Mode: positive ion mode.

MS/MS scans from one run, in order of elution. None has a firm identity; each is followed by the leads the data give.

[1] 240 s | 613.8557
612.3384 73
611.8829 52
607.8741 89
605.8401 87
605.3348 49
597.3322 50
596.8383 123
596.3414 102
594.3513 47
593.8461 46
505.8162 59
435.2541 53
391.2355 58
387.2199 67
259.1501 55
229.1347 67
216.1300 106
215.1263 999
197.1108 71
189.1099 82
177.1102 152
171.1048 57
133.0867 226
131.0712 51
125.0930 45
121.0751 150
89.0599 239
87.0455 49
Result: Small ions: 121.0751 C7H9N2+, 89.0599 C4H9O2+.

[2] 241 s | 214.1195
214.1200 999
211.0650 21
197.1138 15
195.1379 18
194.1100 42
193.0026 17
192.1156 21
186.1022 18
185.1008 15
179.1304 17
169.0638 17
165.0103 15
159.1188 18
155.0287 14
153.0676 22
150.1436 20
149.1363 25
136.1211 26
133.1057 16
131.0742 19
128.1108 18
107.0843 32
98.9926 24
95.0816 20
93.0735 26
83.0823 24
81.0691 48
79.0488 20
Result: The ion is C12H17NNaO+. Another ion of the same compound would help confirm this.

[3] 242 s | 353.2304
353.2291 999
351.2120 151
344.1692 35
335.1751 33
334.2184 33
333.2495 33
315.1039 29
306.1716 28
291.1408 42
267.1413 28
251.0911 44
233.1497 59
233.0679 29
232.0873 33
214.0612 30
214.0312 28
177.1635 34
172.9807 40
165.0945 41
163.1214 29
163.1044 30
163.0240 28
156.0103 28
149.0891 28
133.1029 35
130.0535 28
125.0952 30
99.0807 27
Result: Small ions: 99.0807 C6H11O+.

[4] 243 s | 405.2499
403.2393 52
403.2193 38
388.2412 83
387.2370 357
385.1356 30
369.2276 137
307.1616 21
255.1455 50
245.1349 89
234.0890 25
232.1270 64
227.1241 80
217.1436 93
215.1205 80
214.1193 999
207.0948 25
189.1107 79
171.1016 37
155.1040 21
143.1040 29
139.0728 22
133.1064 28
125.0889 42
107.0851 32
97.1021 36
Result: Ion formula probably C20H37O8+. This scan alone may not settle the call.
Annotated peaks: m/z 387.2370 C20H35O7+ | m/z 369.2276 C20H33O6+ | m/z 217.1436 C11H21O4+

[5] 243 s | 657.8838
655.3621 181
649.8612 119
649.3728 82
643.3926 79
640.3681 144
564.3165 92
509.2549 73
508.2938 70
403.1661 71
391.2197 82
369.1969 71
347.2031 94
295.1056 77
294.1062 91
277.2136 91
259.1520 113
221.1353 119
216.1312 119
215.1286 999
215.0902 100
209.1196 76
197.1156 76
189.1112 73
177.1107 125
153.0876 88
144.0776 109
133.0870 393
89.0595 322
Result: Small ions: 89.0595 C4H9O2+.

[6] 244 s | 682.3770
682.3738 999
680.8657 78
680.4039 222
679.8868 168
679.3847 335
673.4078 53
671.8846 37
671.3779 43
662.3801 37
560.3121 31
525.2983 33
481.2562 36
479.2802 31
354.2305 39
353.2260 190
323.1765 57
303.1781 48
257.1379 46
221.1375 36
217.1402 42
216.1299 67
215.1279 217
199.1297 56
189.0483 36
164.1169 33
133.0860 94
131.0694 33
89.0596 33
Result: Small ions: 133.0860 C6H13O3+, 89.0596 C4H9O2+.

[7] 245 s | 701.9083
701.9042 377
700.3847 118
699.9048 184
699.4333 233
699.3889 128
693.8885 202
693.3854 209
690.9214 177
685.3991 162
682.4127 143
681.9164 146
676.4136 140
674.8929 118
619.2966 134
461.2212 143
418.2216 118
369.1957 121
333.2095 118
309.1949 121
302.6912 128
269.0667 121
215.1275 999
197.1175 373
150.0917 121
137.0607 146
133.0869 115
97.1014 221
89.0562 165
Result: Small ions: 150.0917 C9H12NO+, 97.1014 C7H13+.

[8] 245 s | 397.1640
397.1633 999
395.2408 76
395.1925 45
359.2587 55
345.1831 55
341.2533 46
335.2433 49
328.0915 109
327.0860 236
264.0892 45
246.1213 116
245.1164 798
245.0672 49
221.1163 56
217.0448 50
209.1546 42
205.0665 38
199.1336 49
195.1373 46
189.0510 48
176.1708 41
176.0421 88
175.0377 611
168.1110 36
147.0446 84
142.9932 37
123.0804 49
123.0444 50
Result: Ion formula probably C23H25O6+.
Annotated peaks: m/z 397.1633 precursor | m/z 327.0860 C18H15O6+ | m/z 245.1164 C15H17O3+ | m/z 221.1163 C13H17O3+ | m/z 195.1373 C12H19O2+ | m/z 175.0377 C10H7O3+ | m/z 147.0446 C9H7O2+ | m/z 123.0804 C8H11O+ | m/z 123.0444 C7H7O2+

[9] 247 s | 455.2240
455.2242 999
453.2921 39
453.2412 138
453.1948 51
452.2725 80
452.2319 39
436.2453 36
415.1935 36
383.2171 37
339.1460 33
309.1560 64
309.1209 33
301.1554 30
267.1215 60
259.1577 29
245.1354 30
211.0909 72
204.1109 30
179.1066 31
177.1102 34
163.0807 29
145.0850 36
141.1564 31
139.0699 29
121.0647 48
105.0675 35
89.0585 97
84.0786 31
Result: Ion formula probably C21H36NaO9+. This scan alone may not settle the call.

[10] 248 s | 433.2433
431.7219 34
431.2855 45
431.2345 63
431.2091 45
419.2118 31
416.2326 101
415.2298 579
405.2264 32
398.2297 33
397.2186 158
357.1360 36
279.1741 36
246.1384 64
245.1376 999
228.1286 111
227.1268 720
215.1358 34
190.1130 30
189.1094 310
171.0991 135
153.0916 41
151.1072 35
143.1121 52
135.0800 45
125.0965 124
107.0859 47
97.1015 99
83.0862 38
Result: Ion formula probably C21H37O9+. This scan alone may not settle the call.
Annotated peaks: m/z 245.1376 C12H21O5+ | m/z 227.1268 C12H19O4+ | m/z 153.0916 C9H13O2+ | m/z 135.0800 C9H11O+ | m/z 125.0965 C8H13O+ | m/z 107.0859 C8H11+ | m/z 97.1015 C7H13+

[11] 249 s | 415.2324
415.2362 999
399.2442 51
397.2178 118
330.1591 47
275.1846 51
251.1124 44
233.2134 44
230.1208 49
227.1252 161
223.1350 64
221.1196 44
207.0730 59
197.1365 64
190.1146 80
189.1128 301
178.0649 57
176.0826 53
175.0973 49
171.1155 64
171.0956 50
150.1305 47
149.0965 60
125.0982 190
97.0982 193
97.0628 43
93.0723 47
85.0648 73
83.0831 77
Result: Small ions: 149.0965 C10H13O+, 85.0648 C5H9O+.

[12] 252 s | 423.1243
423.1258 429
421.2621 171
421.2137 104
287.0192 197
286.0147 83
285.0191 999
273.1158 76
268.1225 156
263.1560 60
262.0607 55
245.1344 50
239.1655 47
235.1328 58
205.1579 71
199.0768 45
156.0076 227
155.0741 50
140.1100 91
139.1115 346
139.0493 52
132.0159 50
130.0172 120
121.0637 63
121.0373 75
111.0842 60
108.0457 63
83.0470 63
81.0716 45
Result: Small ions: 139.1115 C9H15O+, 139.0493 C6H7N2O2+.

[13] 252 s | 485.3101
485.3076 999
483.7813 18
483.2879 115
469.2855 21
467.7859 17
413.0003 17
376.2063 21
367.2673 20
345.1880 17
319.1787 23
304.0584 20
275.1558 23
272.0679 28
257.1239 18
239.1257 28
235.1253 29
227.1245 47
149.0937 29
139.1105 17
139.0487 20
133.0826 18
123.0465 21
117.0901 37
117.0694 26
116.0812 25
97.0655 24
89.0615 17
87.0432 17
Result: Small ions: 117.0694 C9H9+, 116.0812 C4H10N3O+, 87.0432 C4H7O2+.

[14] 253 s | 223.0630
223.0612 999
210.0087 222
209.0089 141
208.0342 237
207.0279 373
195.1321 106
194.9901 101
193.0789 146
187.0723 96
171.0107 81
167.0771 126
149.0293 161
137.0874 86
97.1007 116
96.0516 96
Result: Reads as siloxane background ion. This scan alone may not settle the call.

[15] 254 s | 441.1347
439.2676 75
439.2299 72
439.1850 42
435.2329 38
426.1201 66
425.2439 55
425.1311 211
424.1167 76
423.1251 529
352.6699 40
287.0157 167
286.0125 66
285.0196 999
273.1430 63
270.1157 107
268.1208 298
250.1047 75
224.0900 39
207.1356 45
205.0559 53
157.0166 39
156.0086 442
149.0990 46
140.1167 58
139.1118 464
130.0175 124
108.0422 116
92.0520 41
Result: Ion formula probably C19H26ClN4O4S+.
Annotated peaks: m/z 423.1251 C19H24ClN4O3S+ | m/z 285.0196 C10H10ClN4O2S+ | m/z 270.1157 C13H20NO3S+ | m/z 268.1208 C13H19ClN3O+ | m/z 205.0559 C8H14ClN2S+ | m/z 149.0990 C7H17OS+ | m/z 139.1118 C9H15O+ | m/z 92.0520 C3H10NS+

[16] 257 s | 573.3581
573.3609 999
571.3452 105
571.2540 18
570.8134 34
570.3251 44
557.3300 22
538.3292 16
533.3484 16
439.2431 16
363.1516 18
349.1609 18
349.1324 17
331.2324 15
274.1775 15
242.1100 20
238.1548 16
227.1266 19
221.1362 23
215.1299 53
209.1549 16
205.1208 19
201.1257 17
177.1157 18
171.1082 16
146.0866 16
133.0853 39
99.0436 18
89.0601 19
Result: Small ions: 89.0601 C4H9O2+.

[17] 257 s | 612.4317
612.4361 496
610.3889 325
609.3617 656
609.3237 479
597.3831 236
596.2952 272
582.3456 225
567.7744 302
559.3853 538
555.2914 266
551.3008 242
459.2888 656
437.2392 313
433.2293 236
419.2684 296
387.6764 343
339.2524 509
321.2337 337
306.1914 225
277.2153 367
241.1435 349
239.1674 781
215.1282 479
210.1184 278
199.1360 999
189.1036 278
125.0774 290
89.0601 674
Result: Ion formula probably C30H62NO11+. Another ion of the same compound would help confirm this.

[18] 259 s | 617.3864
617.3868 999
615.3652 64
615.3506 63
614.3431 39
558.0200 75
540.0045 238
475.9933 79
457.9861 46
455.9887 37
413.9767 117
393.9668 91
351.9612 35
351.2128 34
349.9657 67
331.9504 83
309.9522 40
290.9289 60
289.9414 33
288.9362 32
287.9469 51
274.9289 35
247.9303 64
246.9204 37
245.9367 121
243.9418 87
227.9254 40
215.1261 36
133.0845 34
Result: Ion formula probably C30H58NaO11+. This scan alone may not settle the call.

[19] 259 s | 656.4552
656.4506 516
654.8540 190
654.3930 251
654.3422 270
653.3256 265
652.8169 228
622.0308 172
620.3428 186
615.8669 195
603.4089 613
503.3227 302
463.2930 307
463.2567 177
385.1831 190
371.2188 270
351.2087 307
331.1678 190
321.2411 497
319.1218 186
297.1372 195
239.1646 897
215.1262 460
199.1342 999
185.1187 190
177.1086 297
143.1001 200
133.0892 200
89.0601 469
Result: Small ions: 89.0601 C4H9O2+.
